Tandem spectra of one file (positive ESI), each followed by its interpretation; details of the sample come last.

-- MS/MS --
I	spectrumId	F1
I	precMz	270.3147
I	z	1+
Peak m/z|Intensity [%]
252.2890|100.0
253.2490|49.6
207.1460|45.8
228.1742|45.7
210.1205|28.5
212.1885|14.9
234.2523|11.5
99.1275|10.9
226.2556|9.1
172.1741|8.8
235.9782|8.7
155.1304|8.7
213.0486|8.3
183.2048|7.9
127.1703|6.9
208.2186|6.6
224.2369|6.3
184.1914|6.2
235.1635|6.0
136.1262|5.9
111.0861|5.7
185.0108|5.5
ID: Ion formula probably C18H40N+. Much of the strong signal is not assigned to this ion. RT 1884 s.

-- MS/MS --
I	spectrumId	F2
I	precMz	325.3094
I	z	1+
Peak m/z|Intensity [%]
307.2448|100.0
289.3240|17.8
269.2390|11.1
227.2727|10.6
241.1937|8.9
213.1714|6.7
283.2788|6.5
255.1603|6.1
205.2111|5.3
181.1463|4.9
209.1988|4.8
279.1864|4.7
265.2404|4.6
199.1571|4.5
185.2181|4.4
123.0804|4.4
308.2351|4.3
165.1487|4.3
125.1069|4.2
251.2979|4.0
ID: Ion formula C21H41O2+; adduct and structure open. A better scan would help confirm this. Much of the strong signal is not assigned to this ion. RT 1892 s.

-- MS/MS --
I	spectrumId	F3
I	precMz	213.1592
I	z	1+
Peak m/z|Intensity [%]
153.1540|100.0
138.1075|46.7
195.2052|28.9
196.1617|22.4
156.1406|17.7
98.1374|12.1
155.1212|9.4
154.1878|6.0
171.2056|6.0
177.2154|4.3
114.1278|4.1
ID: Ion formula C11H21N2O2+; adduct and structure open. A better scan would help confirm this. Much of the strong signal is not assigned to this ion. RT 1899 s.

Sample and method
Organism: Homo sapiens
MS platform: LTQ Orbitrap Velos
Preparation in this study: MPLEx chloroform/methanol extraction; lipid (organic) phase analysed by LC-MS/MS on LTQ Orbitrap Velos, positive mode, HSS T3 column.
Study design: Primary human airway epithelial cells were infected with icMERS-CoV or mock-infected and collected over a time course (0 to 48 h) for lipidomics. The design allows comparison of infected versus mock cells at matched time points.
Run details: time: 48 h; extract: MPLEx chloroform/methanol, organic phase; treatment: mock infection; material: primary human airway epithelial cells; method: lipidomics, positive mode, LTQ Orbitrap Velos, HSS T3 column
Dataset: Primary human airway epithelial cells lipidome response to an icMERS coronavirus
